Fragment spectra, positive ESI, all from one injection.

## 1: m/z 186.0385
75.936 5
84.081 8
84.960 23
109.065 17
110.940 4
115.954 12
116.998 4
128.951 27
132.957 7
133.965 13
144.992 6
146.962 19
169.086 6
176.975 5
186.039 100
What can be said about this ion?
Reads as inorganic or metal-containing ion. Estimated probability 0.65. Elutes at 0.5 min.

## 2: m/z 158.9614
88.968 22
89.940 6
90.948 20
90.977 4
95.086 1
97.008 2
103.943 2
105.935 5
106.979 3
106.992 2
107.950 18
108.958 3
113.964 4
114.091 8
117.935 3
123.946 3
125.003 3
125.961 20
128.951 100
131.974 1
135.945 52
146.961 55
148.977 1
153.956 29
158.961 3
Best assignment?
Reads as inorganic or metal-containing ion. Estimated probability 0.80. Elutes at 1.8 min.

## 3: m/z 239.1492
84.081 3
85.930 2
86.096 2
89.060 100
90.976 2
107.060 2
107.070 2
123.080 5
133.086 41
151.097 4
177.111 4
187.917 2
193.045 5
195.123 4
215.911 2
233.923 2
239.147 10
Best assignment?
[M+H]+ of C10H22O6, probably pentaethylene glycol, OCCOCCOCCOCCOCCO. Class: Organooxygen compounds. Estimated probability 0.89. Elutes at 2.3 min.
Assigned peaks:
- 239.147 C10H23O6+ (precursor)
- 151.097 C6H15O4+ from *OCCOCCOCCO
- 133.086 C6H13O3+ from *CCOCCOCCO
- 123.080 C8H11O+
- 89.060 C4H9O2+ from *CCOCCO
Possible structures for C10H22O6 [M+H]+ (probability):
- 89% pentaethylene glycol, OCCOCCOCCOCCOCCO
- 11% none of these

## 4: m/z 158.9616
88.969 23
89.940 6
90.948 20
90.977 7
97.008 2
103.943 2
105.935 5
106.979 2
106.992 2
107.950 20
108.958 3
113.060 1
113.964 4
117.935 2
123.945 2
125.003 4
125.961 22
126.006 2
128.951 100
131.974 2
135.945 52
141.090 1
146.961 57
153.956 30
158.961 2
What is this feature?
Reads as inorganic or metal-containing ion. Estimated probability 0.80. Elutes at 2.5 min.

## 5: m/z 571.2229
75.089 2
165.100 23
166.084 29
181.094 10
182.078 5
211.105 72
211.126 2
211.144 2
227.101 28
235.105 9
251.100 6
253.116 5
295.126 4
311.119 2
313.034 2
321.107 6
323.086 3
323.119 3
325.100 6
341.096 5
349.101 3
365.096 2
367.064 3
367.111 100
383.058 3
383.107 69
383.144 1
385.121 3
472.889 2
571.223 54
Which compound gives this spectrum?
Ion C22H36N4NaO12+, likely [M+Na]+ of C22H36N4O12; structure open. This ion alone may not settle the call. Estimated probability 0.89. Elutes at 2.9 min.
Assigned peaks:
- 571.223 C22H36N4NaO12+ (precursor)
- 383.107 C14H20N2NaO9+
- 367.111 C14H20N2NaO8+
- 341.096 C12H18N2NaO8+
- 321.107 C13H18N2NaO6+
- 253.116 C10H18N2NaO4+
- 251.100 C10H16N2NaO4+
- 235.105 C10H16N2NaO3+
- 227.101 C8H16N2NaO4+
- 211.105 C8H16N2NaO3+
- 182.078 C7H13NNaO3+
- 181.094 C7H14N2NaO2+
- 166.084 C7H13NNaO2+
- 165.100 C7H14N2NaO+

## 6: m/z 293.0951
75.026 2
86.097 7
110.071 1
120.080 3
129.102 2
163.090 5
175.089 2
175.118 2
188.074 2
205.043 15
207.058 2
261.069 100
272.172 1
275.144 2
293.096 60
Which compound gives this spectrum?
Ion formula probably C14H17N2O3S+. Estimated probability 0.78. Elutes at 3.1 min.
Assigned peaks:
- 293.096 C14H17N2O3S+ (precursor)
- 261.069 C13H13N2O2S+
- 205.043 C10H9N2OS+
- 86.097 C5H12N+
Possible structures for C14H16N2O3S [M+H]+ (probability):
- 25% COC(=O)C(C)Sc1nccn1-c1cccc(OC)c1
- 4% COC(=O)C(C)Sc1nccn1-c1ccc(OC)cc1
- 71% none of these

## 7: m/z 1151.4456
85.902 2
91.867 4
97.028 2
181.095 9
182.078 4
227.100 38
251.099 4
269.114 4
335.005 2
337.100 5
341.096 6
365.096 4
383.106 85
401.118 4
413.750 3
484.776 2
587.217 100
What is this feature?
The ion is C44H72N8NaO26+. This ion alone may not settle the call. Estimated probability 0.97. Elutes at 3.1 min.

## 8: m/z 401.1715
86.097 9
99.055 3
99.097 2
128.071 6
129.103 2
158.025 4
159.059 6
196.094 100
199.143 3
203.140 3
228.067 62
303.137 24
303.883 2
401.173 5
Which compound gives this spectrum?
By mass alone: 128.071 C6H10NO2+, 86.097 C5H12N+. Candidate ion formulas, none certain: C16H30N2NaO6S+ (score 0.22, explains 90%). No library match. Elutes at 3.1 min.

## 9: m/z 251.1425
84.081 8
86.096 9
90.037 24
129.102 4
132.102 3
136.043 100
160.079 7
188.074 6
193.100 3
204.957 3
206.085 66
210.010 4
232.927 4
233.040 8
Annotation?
Precursor loses C2H7N to 206.085. Candidate ion formulas, none certain: C10H23N2O3S+ (score 0.75, explains 79%). If right, neutral C10H22N2O3S, [M+H]+. If C10H23N2O3S+: fragments: 206.085 C8H16NO3S+, 188.074 C8H14NO2S+, 160.079 C7H14NOS+, 136.043 C4H10NO2S+, 90.037 C3H8NS+, 86.096 C5H12N+, 84.081 C5H10N+. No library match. Elutes at 3.2 min.

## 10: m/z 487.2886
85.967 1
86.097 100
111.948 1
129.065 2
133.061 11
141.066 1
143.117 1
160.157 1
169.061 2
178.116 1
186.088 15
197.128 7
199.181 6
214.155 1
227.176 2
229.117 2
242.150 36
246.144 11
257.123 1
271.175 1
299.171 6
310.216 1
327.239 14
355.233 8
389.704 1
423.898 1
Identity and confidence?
Ion C21H39N6O7+, likely [M+H]+ of C21H38N6O7; structure open. Class: Polypeptides. Estimated probability 0.89. Elutes at 3.2 min.
Assigned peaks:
- 355.233 C17H31N4O4+
- 327.239 C16H31N4O3+
- 299.171 C13H23N4O4+
- 246.144 C10H20N3O4+
- 242.150 C11H20N3O3+
- 199.181 C11H23N2O+
- 197.128 C10H17N2O2+
- 186.088 C7H12N3O3+
- 133.061 C4H9N2O3+
- 86.097 C5H12N+

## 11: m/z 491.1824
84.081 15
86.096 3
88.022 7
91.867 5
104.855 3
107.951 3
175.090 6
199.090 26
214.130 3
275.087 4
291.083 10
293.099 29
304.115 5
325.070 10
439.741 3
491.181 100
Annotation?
By mass alone: 86.096 C5H12N+, 84.081 C5H10N+. Possible markers: 84.081 (lysine or pipecolate immonium). No formula scored well. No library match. Elutes at 3.5 min.

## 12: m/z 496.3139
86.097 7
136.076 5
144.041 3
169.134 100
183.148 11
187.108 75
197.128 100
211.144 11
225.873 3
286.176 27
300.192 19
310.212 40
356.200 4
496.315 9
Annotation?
By mass alone: 169.134 C9H17N2O+, 86.097 C5H12N+. Candidate ion formulas, none certain: C24H42N5O6+ (score 0.12, explains 94%). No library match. Elutes at 3.6 min.

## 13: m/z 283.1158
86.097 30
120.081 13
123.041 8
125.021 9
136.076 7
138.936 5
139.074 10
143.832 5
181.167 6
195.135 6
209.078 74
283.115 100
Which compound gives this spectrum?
By mass alone: 136.076 C8H10NO+, 120.081 C8H10N+, 86.097 C5H12N+. Possible markers: 120.081 (phenylalanine immonium), 86.097 (leucine or isoleucine immonium). No formula scored well. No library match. Elutes at 3.7 min.

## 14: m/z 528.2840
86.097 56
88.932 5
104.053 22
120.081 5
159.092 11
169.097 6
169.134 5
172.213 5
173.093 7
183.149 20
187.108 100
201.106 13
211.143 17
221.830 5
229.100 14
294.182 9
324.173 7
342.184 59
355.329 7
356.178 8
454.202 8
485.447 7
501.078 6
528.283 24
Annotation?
By mass alone: 169.134 C9H17N2O+, 169.097 C8H13N2O2+, 159.092 C10H11N2+, 120.081 C8H10N+, 86.097 C5H12N+. Possible markers: 86.097 (leucine or isoleucine immonium). No formula scored well. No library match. Elutes at 3.7 min.

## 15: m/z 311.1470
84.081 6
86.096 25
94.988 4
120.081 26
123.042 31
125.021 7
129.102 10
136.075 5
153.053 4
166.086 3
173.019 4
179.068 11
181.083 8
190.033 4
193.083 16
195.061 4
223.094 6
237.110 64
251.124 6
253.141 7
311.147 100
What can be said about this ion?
By mass alone: 129.102 C6H13N2O+, 120.081 C8H10N+, 86.096 C5H12N+, 84.081 C5H10N+. Possible markers: 120.081 (phenylalanine immonium), 86.096 (leucine or isoleucine immonium). No formula scored well. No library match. Elutes at 3.8 min.

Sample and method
Organism or sample type: Escherichia coli
Acquired on: Q Exactive
Preparation in this study: Extracts of bacterial cultures analysed by LC-MS/MS on a Q Exactive for feature-based molecular networking.
Strain: Nissle
Title: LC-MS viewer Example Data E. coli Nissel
